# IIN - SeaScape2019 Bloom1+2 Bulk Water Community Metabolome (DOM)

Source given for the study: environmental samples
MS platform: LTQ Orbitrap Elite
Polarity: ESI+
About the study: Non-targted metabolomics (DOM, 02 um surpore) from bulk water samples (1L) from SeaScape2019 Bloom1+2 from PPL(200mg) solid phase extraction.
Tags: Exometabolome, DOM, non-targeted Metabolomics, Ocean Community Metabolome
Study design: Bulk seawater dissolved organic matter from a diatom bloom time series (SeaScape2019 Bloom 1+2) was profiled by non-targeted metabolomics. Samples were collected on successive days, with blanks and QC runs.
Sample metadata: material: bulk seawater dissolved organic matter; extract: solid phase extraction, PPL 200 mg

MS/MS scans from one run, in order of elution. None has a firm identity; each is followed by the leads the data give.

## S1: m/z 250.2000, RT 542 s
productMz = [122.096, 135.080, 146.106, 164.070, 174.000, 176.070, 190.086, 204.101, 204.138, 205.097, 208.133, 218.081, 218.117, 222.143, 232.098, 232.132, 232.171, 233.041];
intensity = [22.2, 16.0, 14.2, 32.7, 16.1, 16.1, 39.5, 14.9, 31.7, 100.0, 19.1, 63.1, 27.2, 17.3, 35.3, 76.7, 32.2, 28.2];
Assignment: Tentative composition C12H28NO4+. Another ion of the same compound would help confirm this.

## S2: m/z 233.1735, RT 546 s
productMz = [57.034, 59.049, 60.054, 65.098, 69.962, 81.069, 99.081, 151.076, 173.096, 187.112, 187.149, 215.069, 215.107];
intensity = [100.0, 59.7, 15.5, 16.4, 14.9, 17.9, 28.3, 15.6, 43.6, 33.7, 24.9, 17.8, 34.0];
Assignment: Ion C12H25O4+, likely [M+H]+ of C12H24O4; structure open.

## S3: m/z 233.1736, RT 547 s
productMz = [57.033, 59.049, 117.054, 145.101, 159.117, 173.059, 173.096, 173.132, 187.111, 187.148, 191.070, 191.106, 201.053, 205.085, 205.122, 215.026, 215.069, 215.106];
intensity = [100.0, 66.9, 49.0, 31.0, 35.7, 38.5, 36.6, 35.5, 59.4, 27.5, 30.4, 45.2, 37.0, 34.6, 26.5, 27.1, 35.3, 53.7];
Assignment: Ion formula C12H25O4+; adduct and structure open.

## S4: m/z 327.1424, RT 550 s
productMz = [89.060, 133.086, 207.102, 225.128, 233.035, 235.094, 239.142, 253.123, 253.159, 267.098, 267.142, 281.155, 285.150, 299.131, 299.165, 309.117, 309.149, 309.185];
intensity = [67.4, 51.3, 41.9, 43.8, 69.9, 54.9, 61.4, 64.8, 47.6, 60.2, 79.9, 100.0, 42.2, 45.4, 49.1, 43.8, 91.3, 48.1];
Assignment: Ion formula C16H23O7+; adduct and structure open. A better scan would help confirm this.

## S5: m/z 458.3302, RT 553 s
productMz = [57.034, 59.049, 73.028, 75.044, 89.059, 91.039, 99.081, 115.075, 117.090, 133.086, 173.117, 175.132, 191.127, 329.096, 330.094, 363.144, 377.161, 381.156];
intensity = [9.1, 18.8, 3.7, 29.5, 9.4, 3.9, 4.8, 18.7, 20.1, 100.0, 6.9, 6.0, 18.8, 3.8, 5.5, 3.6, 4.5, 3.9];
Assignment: Ion C21H48NO9+, likely [M+NH4]+ of C21H44O9; structure open.
Fragment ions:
  191.127: C9H19O4+
  175.132: C9H19O3+
  173.117: C9H17O3+
  133.086: C6H13O3+
  117.090: C6H13O2+
  115.075: C6H11O2+
  99.081: C6H11O+
  89.059: C4H9O2+
  75.044: C3H7O2+
  59.049: C3H7O+
  57.034: C3H5O+
Chance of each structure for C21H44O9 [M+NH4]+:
  CC(O)COC(C)COCC(COCC(C)OCC(C)O)OCC(C)OCC(C)O: 0.18
  CC(CO)OCC(C)OCC(C)OCC(C)OCC(C)OCC(C)OCC(O)CO: 0.11
  none of these: 0.71

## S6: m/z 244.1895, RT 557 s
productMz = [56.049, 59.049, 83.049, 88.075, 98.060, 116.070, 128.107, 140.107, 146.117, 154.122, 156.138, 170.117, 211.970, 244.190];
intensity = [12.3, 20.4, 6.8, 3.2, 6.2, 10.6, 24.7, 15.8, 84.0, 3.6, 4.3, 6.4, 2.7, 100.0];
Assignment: [M+H]+ of C13H25NO3; best candidate, uncertain: CC(C)(O)CON1C(C)(C)CC(=O)CC1(C)C.
Fragment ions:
  244.190: C13H26NO3+ (precursor)
  170.117: C9H16NO2+ (loss of C4H10O)
  156.138: C9H18NO+ (loss of C4H8O2)
  154.122: C9H16NO+ (loss of C4H10O2)
  146.117: C7H16NO2+ (loss of C6H10O)
  140.107: C8H14NO+ (loss of C5H12O2)
  128.107: C7H14NO+ (loss of C6H12O2)
  116.070: C5H10NO2+ (loss of C8H16O)
  98.060: C5H8NO+ (loss of C8H18O2)
  83.049: C5H7O+ (loss of C8H19NO2)
  59.049: C3H7O+ (loss of C10H19NO2)
  56.049: C3H6N+ (loss of C10H20O3)
Chance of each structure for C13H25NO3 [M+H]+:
  CC(C)(O)CON1C(C)(C)CC(=O)CC1(C)C: 0.63
  CC(C)(O)CON1CCC(=O)C(C)(C)C1(C)C: 0.07
  none of these: 0.30

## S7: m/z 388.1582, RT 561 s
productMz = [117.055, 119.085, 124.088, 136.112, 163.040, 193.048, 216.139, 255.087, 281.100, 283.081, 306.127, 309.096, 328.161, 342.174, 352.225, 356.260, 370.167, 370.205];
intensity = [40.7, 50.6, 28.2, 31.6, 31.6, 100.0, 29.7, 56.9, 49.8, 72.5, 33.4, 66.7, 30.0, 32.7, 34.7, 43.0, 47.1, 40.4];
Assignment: Ion formula C17H26NO9+; adduct and structure open. A better scan would help confirm this.

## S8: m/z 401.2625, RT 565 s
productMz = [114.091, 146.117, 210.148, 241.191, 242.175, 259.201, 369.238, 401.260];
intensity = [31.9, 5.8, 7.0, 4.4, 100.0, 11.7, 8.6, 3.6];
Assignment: Tentatively COC(=O)CCCCCNC(=O)CCCCC(=O)NCCCCCC(=O)OC or a related isomer (C20H36N2O6, [M+H]+).
Fragment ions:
  401.260: C20H37N2O6+ (precursor)
  369.238: C19H33N2O5+ (loss of CH4O)
  259.201: C13H27N2O3+ (loss of C7H10O3)
  242.175: C13H24NO3+ (loss of C7H13NO3)
  241.191: C13H25N2O2+ (loss of C7H12O4)
  210.148: C12H20NO2+ (loss of C8H17NO4)
  146.117: C7H16NO2+
  114.091: C6H12NO+

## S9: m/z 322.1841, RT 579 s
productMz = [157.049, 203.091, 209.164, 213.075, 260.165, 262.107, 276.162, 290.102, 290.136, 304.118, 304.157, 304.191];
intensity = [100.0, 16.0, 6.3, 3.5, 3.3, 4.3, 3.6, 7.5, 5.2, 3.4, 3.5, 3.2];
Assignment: Ion C14H28NO7+, likely [M+NH4]+ of C14H24O7; structure open. A better scan would help confirm this.
Fragment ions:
  203.091: C9H15O5+ (loss of C5H13NO2)
  157.049: C7H9O4+ (loss of C7H19NO3)

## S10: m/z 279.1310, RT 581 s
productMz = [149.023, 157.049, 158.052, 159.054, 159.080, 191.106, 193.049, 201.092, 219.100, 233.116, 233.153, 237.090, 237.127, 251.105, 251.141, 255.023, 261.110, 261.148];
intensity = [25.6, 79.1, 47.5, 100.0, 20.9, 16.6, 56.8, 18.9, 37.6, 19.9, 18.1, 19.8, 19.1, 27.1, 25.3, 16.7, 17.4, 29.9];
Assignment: Small ions: 157.049 C7H9O4+.

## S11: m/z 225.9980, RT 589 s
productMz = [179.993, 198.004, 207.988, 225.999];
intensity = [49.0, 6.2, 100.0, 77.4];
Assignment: Likely 2-(1,3-benzothiazol-2-ylsulfanyl)acetic acid, O=C(O)CSc1nc2ccccc2s1 (C9H7NO2S2, [M+H]+).
Fragment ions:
  225.999: C9H8NO2S2+ (precursor)
  207.988: C9H6NOS2+ (loss of H2O)
  198.004: C8H8NOS2+ (loss of CO)
  179.993: C8H6NS2+ (loss of CH2O2)
Chance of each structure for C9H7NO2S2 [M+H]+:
  2-(1,3-benzothiazol-2-ylsulfanyl)acetic acid, O=C(O)CSc1nc2ccccc2s1: 0.79
  none of these: 0.21

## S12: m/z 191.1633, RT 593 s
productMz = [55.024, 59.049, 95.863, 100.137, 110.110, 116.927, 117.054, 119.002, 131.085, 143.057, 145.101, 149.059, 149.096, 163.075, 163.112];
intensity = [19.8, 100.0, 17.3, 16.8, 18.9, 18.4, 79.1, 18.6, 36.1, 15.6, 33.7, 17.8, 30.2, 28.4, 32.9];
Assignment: Ion C10H23O3+, likely [M+H]+ of C10H22O3; structure open.

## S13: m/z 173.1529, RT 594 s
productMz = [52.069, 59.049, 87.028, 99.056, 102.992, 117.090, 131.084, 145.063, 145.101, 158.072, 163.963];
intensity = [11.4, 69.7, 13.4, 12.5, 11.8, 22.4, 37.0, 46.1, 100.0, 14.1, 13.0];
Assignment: Ion formula C10H21O2+; adduct and structure open.

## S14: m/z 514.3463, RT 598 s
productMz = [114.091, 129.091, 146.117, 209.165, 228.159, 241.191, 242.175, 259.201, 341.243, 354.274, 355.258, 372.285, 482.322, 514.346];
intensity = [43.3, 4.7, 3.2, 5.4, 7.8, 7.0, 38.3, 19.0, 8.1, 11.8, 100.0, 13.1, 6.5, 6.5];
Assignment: Likely COC(=O)CCCCCNC(=O)CCCCCNC(=O)CCCCCNC(=O)CCCCC(=O)OC (C26H47N3O7, [M+H]+).
Fragment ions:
  514.346: C26H48N3O7+ (precursor)
  482.322: C25H44N3O6+ (loss of CH4O)
  372.285: C19H38N3O4+ (*NCCCCCC(=O)NCCCCCC(=O)NCCCCCC(=O)OC)
  355.258: C19H35N2O4+ (*CCCCCC(=O)NCCCCCC(=O)NCCCCCC(=O)OC)
  354.274: C19H36N3O3+ (loss of C7H12O4)
  341.243: C18H33N2O4+ (loss of C8H15NO3)
  259.201: C13H27N2O3+ (*NCCCCCC(=O)NCCCCCC(=O)OC)
  242.175: C13H24NO3+ (*CCCCCC(=O)NCCCCCC(=O)OC)
  241.191: C13H25N2O2+
  228.159: C12H22NO3+
  209.165: C12H21N2O+
  129.091: C7H13O2+ (*CCCCCC(=O)OC)
  114.091: C6H12NO+
Chance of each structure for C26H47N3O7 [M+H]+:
  COC(=O)CCCCCNC(=O)CCCCCNC(=O)CCCCCNC(=O)CCCCC(=O)OC: 0.74
  none of these: 0.26

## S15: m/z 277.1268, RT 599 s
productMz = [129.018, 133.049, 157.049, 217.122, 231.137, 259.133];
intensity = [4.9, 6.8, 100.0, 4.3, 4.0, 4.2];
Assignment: [M+H]+ of C12H20O7; probably Triethyl citrate, CCOC(=O)CC(O)(CC(=O)OCC)C(=O)OCC or a near isomer.
Fragment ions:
  157.049: C7H9O4+ (loss of C5H12O3)
  133.049: C5H9O4+ (loss of C7H12O3)
  129.018: C5H5O4+ (loss of C7H16O3)
Chance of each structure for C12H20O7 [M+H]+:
  Triethyl citrate, CCOC(=O)CC(O)(CC(=O)OCC)C(=O)OCC: 0.45
  diethyl 3-hydroxy-3-(2-methoxyacetyl)pentanedioate, CCOC(=O)CC(O)(CC(=O)OCC)C(=O)COC: 0.03
  none of these: 0.52

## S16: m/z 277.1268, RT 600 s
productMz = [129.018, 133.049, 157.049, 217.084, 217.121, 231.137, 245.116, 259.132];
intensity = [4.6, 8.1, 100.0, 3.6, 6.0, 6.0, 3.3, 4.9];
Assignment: [M+H]+ of C12H20O7; probably Triethyl citrate, CCOC(=O)CC(O)(CC(=O)OCC)C(=O)OCC or a near isomer.
Fragment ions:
  157.049: C7H9O4+ (loss of C5H12O3)
  133.049: C5H9O4+ (loss of C7H12O3)
  129.018: C5H5O4+ (loss of C7H16O3)
Chance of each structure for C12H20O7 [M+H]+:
  Triethyl citrate, CCOC(=O)CC(O)(CC(=O)OCC)C(=O)OCC: 0.45
  diethyl 3-hydroxy-3-(2-methoxyacetyl)pentanedioate, CCOC(=O)CC(O)(CC(=O)OCC)C(=O)COC: 0.03
  none of these: 0.52

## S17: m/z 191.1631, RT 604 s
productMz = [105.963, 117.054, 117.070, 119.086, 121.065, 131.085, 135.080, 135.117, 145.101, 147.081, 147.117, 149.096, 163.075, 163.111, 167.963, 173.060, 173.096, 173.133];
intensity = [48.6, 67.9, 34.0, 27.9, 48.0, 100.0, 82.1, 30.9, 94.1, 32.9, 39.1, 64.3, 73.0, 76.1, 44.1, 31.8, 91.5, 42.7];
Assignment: Tentative composition C10H23O3+. A better scan would help confirm this.

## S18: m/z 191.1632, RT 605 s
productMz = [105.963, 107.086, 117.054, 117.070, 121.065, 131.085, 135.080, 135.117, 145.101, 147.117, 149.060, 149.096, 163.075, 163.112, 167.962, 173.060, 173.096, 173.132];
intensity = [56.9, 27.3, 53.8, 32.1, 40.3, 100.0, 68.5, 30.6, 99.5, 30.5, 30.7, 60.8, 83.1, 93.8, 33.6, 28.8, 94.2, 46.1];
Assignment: Tentative composition C10H23O3+. A better scan would help confirm this.

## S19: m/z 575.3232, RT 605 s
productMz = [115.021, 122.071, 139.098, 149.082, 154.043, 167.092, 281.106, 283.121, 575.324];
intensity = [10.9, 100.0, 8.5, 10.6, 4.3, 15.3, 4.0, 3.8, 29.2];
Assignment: Small ions: 167.092 C7H11N4O+, 149.082 C7H9N4+, 139.098 C6H11N4+, 122.071 C6H8N3+. Formula candidates: C30H47N4O5S+ (97% of fragment height).

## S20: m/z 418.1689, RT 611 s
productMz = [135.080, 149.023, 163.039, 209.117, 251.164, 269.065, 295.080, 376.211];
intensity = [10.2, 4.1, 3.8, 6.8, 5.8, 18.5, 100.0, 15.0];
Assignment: Tentative composition C18H28NO10+. Another ion of the same compound would help confirm this. Much of the strong signal is not assigned to this ion.

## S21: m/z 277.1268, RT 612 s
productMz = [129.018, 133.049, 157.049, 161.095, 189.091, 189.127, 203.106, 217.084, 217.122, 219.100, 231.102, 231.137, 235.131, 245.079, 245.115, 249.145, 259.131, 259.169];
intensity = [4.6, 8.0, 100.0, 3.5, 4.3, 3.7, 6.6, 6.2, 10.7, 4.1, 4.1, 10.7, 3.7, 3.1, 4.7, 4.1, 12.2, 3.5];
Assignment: [M+H]+ of C12H20O7; probably Triethyl citrate, CCOC(=O)CC(O)(CC(=O)OCC)C(=O)OCC or a near isomer.
Fragment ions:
  157.049: C7H9O4+ (loss of C5H12O3)
  133.049: C5H9O4+ (loss of C7H12O3)
  129.018: C5H5O4+ (loss of C7H16O3)
Chance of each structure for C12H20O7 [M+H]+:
  Triethyl citrate, CCOC(=O)CC(O)(CC(=O)OCC)C(=O)OCC: 0.44
  diethyl 3-hydroxy-3-(2-methoxyacetyl)pentanedioate, CCOC(=O)CC(O)(CC(=O)OCC)C(=O)COC: 0.03
  none of these: 0.53

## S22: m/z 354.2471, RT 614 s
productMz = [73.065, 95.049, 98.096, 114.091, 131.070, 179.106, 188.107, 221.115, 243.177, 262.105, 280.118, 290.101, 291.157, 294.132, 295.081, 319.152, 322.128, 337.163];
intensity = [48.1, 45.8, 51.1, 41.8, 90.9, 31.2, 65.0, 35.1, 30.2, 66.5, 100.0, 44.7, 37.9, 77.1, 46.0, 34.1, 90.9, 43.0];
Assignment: Small ions: 131.070 C6H11O3+, 114.091 C6H12NO+, 98.096 C6H12N+, 95.049 C6H7O+, 73.065 C4H9O+.

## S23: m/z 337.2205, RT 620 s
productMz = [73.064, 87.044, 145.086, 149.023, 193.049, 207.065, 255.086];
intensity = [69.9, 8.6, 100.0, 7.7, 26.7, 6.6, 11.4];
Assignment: Tentative composition C16H33O7+. Another ion of the same compound would help confirm this.
Fragment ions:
  145.086: C7H13O3+ (loss of C9H20O4)
  87.044: C4H7O2+
  73.064: C4H9O+

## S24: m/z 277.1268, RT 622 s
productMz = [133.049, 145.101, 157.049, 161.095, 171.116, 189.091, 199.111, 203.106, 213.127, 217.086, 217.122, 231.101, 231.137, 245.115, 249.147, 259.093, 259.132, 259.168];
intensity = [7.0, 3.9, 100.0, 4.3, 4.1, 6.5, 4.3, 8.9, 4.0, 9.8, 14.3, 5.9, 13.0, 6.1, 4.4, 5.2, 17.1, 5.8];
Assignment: [M+H]+ of C12H20O7; probably Triethyl citrate, CCOC(=O)CC(O)(CC(=O)OCC)C(=O)OCC or a near isomer.
Fragment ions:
  161.095: C11H13O+ (loss of CH8O6)
  157.049: C7H9O4+ (loss of C5H12O3)
  133.049: C5H9O4+ (loss of C7H12O3)
Chance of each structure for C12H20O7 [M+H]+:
  Triethyl citrate, CCOC(=O)CC(O)(CC(=O)OCC)C(=O)OCC: 0.44
  diethyl 3-hydroxy-3-(2-methoxyacetyl)pentanedioate, CCOC(=O)CC(O)(CC(=O)OCC)C(=O)COC: 0.03
  none of these: 0.53

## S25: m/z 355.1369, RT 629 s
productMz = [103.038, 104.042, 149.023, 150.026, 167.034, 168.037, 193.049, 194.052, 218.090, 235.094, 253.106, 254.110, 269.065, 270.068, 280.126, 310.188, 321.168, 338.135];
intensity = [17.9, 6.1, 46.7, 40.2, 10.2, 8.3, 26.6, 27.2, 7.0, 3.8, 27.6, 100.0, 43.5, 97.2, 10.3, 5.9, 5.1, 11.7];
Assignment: Ion formula C17H23O8+; adduct and structure open. A better scan would help confirm this. Much of the strong signal is not assigned to this ion.
